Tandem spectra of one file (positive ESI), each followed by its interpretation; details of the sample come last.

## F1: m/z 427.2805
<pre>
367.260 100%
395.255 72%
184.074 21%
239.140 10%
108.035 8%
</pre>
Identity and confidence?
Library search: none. Formula candidates: C22H39N2O6+ 0.65. If right, neutral C22H38N2O6, [M+H]+. Assuming C22H39N2O6+: assigned ions: 395.255 C21H35N2O5+, 367.260 C20H35N2O4+, 239.140 C12H19N2O3+. Losses from the precursor: CH4O to 395.255, C2H4O2 to 367.260. RT = 113 s

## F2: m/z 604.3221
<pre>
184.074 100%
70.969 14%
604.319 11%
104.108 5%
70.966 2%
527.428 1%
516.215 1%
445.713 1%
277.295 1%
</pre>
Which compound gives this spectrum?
Tentative composition C29H51NO10P+. This scan alone may not settle the call. Estimated probability 0.50. RT = 121 s.
Peaks:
- 604.319: precursor
- 104.108: C5H14NO+

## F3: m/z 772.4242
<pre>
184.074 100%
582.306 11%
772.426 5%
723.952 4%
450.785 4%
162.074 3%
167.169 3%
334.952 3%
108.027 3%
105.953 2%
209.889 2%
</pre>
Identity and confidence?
Tentatively CCCCCCCCCCCCCCCC(=O)OCC(COP(=O)(O)OCC[N+](C)(C)C)OC(=O)CCCCCNc1ccc([N+](=O)[O-])c2nonc12 or a related isomer (C36H63N5O11P, [M]+). Estimated probability 0.53. RT = 125 s.
Candidates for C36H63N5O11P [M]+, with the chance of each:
- CCCCCCCCCCCCCCCC(=O)OCC(COP(=O)(O)OCC[N+](C)(C)C)OC(=O)CCCCCNc1ccc([N+](=O)[O-])c2nonc12 (0.53)
- none of these (0.47)

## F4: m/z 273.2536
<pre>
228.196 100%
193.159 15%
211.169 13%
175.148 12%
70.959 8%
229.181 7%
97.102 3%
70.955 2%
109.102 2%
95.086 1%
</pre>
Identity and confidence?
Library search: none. Formula candidates: C15H33N2O2+ 0.20. Losses from the precursor: C2H7N to 228.196. RT = 130 s

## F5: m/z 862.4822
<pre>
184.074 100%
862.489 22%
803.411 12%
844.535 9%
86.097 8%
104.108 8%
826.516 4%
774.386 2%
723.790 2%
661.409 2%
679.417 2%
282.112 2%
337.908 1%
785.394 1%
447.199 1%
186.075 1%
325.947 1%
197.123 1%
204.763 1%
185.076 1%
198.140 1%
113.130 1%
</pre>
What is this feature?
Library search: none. No formula scored well. Losses from the precursor: C3H9N to 803.411. Small ions: 104.108 C5H14NO+, 86.097 C5H12N+. RT = 134 s

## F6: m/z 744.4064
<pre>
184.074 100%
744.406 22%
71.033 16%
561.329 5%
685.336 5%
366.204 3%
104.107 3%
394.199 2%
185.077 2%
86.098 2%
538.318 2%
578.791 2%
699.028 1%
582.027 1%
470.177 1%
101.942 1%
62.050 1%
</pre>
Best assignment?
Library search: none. Formula candidates: C39H58N3O11+ 0.10. RT = 143 s

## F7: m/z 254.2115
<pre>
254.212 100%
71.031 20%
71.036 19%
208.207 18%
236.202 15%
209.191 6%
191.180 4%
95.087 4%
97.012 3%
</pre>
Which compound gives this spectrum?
Composition C15H28NO2+; not identified further. Estimated probability 1.00. RT = 164 s.
Peaks:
- 254.212: precursor
- 236.202: C15H26NO+ loss of H2O
- 209.191: C14H25O+ loss of CH3NO
- 208.207: C14H26N+ loss of CH2O2
- 191.180: C14H23+ loss of CH5NO2
- 95.087: C7H11+

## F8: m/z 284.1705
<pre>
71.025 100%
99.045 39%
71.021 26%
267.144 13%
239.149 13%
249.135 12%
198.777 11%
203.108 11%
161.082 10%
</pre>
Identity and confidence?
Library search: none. No formula scored well. Losses from the precursor: NH3 to 267.144, H2O + NH3 to 249.135, CH3NO to 239.149. Small ions: 99.045 C5H7O2+. RT = 172 s

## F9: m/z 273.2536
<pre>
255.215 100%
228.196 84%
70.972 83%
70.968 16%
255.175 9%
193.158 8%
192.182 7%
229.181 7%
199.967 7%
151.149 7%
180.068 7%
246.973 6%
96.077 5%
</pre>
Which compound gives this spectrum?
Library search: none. No formula scored well. Losses from the precursor: C2H7N to 228.196. RT = 173 s

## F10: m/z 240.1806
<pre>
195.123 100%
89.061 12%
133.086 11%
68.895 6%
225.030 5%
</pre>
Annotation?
Ion C10H26NO5+, likely [M+NH4]+ of C10H22O5; structure open. Estimated probability 0.79. RT = 181 s.
Peaks:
- 195.123: C8H19O5+ loss of C2H7N
- 89.061: C4H9O2+
Candidates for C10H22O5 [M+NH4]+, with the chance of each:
- 3,6,9,12-Tetraoxatetradecan-1-ol, CCOCCOCCOCCOCCO (0.36)
- none of these (0.64)

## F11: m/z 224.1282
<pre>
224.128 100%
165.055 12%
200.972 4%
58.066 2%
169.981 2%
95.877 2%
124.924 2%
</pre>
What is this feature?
Composition C12H18NO3+; not identified further. This scan alone may not settle the call. Estimated probability 0.98. RT = 196 s.
Peaks:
- 224.128: precursor
- 165.055: C9H9O3+ loss of C3H9N
- 58.066: C3H8N+

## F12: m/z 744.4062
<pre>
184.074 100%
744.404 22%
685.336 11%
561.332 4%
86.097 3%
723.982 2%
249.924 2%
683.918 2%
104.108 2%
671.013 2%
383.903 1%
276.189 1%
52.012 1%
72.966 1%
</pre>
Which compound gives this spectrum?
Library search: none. Formula candidates: C35H64NNaO12P+ 0.37. Losses from the precursor: C3H9N to 685.336. RT = 216 s

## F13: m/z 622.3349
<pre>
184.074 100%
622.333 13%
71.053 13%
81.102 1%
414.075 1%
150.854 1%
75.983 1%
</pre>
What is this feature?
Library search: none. Formula candidates: C34H49NNaO8+ 0.22. RT = 217 s

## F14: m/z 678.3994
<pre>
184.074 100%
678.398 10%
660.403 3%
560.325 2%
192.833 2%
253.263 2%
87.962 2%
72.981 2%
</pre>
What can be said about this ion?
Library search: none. Formula candidates: C40H56NO8+ 0.13. RT = 222 s

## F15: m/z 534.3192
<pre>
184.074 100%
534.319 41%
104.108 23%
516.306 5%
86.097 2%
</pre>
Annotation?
Likely the lipid PC 18:2 (C26H48NO8P, [M+H]+). Estimated probability 0.88. RT = 225 s.
Peaks:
- 534.319: precursor
- 104.108: C5H14NO+

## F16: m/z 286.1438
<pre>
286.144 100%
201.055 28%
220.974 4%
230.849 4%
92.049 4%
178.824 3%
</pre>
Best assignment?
[M+H]+ of C17H19NO3, probably Piperine, O=C(C=CC=Cc1ccc2c(c1)OCO2)N1CCCCC1. Estimated probability 0.71. RT = 231 s.
Peaks:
- 286.144: precursor
- 201.055: C12H9O3+ loss of C5H11N
- 92.049: C6H6N+
Candidates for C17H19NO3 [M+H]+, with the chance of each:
- Piperine, O=C(C=CC=Cc1ccc2c(c1)OCO2)N1CCCCC1 (0.71)
- none of these (0.29)

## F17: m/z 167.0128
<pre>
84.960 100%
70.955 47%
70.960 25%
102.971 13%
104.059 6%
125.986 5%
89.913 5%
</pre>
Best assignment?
Reads as inorganic or metal-containing ion. Estimated probability 0.80. RT = 237 s

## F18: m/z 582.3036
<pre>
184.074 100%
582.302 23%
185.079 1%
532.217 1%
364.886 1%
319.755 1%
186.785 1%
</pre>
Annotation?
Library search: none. Formula candidates: C31H45NNaO8+ 0.36. RT = 297 s

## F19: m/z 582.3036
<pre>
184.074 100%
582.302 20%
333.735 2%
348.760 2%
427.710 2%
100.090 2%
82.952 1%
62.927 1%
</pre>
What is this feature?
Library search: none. Formula candidates: C31H45NNaO8+ 0.25. RT = 342 s

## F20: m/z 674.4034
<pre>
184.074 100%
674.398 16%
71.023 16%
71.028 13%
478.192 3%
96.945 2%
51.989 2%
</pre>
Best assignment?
Tentative composition C34H61NO10P+. Estimated probability 0.63. RT = 372 s

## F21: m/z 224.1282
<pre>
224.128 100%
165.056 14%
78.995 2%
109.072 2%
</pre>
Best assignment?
Composition C12H18NO3+; not identified further. This scan alone may not settle the call. Estimated probability 0.98. RT = 374 s.
Peaks:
- 224.128: precursor
- 165.056: C9H9O3+ loss of C3H9N

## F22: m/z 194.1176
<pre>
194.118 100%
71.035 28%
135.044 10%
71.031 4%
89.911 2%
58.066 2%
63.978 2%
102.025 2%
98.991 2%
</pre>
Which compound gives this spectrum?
Tentative composition C11H16NO2+. RT = 430 s

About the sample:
Acquired on: Q Exactive
Run type: standard
Material: lipid standard mix
Study: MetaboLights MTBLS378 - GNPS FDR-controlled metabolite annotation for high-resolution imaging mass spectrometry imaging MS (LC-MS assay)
